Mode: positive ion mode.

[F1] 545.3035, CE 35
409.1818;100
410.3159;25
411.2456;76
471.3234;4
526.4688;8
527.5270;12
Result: Formula candidates: C24H46N2NaO10+ 0.09. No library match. Elutes at 6284 s.

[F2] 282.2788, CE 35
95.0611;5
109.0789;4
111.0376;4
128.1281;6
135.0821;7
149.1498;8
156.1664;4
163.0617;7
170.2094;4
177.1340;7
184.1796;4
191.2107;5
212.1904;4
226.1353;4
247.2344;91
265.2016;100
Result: Ion formula probably C18H36NO+. Some main peaks are unassigned, so the spectrum may be mixed. Elutes at 6291 s.

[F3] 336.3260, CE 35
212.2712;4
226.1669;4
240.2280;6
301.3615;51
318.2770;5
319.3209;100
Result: Ion formula probably C22H42NO+. A better scan would help confirm this. Elutes at 6094 s.

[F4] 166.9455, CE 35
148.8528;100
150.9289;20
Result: Likely inorganic or metal-containing ion. A better scan would help confirm this. Elutes at 6340 s.

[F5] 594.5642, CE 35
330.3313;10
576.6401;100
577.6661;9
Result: Likely inorganic or metal-containing ion. Elutes at 6292 s.

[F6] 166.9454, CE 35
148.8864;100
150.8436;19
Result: Likely inorganic or metal-containing ion. A better scan would help confirm this. Elutes at 6345 s.

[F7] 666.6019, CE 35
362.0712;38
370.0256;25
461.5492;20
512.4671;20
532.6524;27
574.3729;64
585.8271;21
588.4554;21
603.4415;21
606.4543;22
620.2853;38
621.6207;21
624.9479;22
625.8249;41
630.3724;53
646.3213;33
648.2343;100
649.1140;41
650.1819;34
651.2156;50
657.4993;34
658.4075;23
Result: Ion formula probably C41H80NO5+. A better scan would help confirm this. Some main peaks are unassigned, so the spectrum may be mixed. Elutes at 6305 s.

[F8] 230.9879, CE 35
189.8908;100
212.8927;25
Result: Likely inorganic or metal-containing ion. Elutes at 6311 s.

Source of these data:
Listed for the study as a whole: Petroselinum crispum, blank sample
MS platform: LTQ-FT (Thermo Fisher Scientific)
Run details: organism: Petroselinum crispum; treatment: cultivation shelf grown; cultivar: Paramount
Project: LC-MS analysis of parsley
